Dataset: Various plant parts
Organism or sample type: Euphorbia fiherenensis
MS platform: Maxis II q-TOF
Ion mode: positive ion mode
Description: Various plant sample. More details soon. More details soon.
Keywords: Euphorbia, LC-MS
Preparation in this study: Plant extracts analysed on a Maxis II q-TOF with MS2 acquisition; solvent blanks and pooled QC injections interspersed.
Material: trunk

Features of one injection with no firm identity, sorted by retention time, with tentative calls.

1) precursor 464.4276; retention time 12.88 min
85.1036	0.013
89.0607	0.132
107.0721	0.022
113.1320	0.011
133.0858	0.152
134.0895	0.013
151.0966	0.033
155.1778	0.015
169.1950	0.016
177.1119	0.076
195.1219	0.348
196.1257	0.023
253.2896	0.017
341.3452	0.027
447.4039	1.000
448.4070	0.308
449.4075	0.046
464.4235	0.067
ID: Tentatively 2-[2-[2-(2-octadecoxyethoxy)ethoxy]ethoxy]ethanol, CCCCCCCCCCCCCCCCCCOCCOCCOCCOCCO or a related isomer (C26H54O5, [M+NH4]+). Estimated probability 0.51.
Assigned peaks: 447.4039 C26H55O5+ (loss of NH3) | 195.1219 C8H19O5+
Possible structures for C26H54O5 [M+NH4]+ (probability): 2-[2-[2-(2-octadecoxyethoxy)ethoxy]ethoxy]ethanol, CCCCCCCCCCCCCCCCCCOCCOCCOCCOCCO: 0.40 | none of these: 0.60

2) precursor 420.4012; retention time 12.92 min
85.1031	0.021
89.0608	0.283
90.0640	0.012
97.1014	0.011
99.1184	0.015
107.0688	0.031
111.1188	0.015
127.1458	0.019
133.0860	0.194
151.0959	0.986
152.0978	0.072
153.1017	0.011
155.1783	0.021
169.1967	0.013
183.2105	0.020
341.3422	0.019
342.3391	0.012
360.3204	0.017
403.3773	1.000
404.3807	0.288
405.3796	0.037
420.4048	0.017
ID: Tentatively 2-[2-(2-octadecoxyethoxy)ethoxy]ethanol, CCCCCCCCCCCCCCCCCCOCCOCCOCCO or a related isomer (C24H50O4, [M+NH4]+). Estimated probability 0.51.
Assigned peaks: 420.4048 C24H54NO4+ precursor | 403.3773 C24H51O4+ (loss of NH3) | 151.0959 C6H15O4+
Possible structures for C24H50O4 [M+NH4]+ (probability): 2-[2-(2-octadecoxyethoxy)ethoxy]ethanol, CCCCCCCCCCCCCCCCCCOCCOCCOCCO: 0.51 | CC(C)CCCCCCCCCCCCCCCOCCOCCOCCO (in silico): 0.03 | none of these: 0.46

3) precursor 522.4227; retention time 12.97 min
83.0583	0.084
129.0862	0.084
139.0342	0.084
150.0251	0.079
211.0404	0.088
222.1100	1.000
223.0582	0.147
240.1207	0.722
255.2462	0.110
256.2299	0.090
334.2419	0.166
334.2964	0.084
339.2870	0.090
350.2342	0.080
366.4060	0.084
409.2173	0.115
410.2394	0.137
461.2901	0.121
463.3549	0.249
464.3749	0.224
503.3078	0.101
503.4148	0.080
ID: Tentative composition C30H56N3O4+. This ion alone may not settle the call. Estimated probability 0.75.
Assigned peaks: 464.3749 C28H50NO4+ (loss of C2H6N2) | 463.3549 C27H47N2O4+ (loss of C3H9N) | 366.4060 C25H52N+ (loss of C5H4N2O4) | 350.2342 C20H32NO4+ (loss of C10H24N2) | 339.2870 C21H39O3+ (loss of C9H17N3O) | 334.2964 C18H40NO4+ (loss of C12H16N2) | 240.1207 C12H18NO4+ | 222.1100 C12H16NO3+ | 83.0583 C4H7N2+

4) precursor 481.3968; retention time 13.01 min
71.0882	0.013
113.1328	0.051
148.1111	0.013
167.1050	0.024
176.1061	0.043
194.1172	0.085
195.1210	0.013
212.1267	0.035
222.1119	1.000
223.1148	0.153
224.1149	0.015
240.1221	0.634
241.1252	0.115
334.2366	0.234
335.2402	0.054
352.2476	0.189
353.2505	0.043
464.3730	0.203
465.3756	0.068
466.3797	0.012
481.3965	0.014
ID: Likely formula C28H49NO4 ([M+NH4]+, ion C28H53N2O4+). Likely class: Fatty Acyls. Estimated probability 0.86.
Assigned peaks: 481.3965 C28H53N2O4+ precursor | 464.3730 C28H50NO4+ (loss of NH3) | 352.2476 C20H34NO4+ (loss of C8H19N) | 240.1221 C12H18NO4+ | 222.1119 C12H16NO3+ | 194.1172 C11H16NO2+ | 176.1061 C11H14NO+ | 113.1328 C8H17+

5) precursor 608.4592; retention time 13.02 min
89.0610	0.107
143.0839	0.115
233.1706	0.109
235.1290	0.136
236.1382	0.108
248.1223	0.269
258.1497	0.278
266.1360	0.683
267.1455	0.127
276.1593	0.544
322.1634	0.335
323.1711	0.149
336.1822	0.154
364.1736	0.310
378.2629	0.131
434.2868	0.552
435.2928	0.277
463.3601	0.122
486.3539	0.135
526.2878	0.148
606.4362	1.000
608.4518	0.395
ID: Tentative composition C34H62N3O6+. This ion alone may not settle the call. Estimated probability 0.52.
Assigned peaks: 486.3539 C25H48N3O6+ (loss of C9H14) | 434.2868 C25H40NO5+ (loss of C9H22N2O) | 336.1822 C18H26NO5+ | 322.1634 C17H24NO5+ | 276.1593 C16H22NO3+ | 258.1497 C16H20NO2+ | 248.1223 C9H18N3O5+ | 236.1382 C12H18N3O2+ | 235.1290 C9H19N2O5+ | 143.0839 C11H11+

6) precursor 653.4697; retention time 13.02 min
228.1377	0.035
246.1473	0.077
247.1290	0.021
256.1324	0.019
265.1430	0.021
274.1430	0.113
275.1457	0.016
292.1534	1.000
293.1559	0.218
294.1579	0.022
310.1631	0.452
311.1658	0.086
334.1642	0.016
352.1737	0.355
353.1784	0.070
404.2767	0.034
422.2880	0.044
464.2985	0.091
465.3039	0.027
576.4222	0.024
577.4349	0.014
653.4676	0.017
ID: Likely formula C36H61NO8 ([M+NH4]+, ion C36H65N2O8+). Estimated probability 0.72.
Assigned peaks: 653.4676 C36H65N2O8+ precursor | 464.2985 C26H42NO6+ (loss of C10H23NO2) | 422.2880 C24H40NO5+ | 352.1737 C18H26NO6+ | 310.1631 C16H24NO5+ | 292.1534 C16H22NO4+ | 274.1430 C16H20NO3+ | 246.1473 C15H20NO2+

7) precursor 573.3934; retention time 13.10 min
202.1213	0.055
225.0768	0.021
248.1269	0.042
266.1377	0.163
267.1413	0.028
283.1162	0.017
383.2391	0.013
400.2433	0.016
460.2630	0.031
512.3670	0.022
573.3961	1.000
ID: Formula candidates: C31H57O9+ 0.08.

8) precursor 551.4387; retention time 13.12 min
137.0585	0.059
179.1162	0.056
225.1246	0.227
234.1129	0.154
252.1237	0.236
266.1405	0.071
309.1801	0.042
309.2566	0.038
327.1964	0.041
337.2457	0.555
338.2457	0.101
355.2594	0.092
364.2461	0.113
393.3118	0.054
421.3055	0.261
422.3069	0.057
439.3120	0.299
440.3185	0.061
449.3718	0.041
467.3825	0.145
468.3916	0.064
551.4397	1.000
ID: Formula candidates: C32H59N2O5+ 0.11.
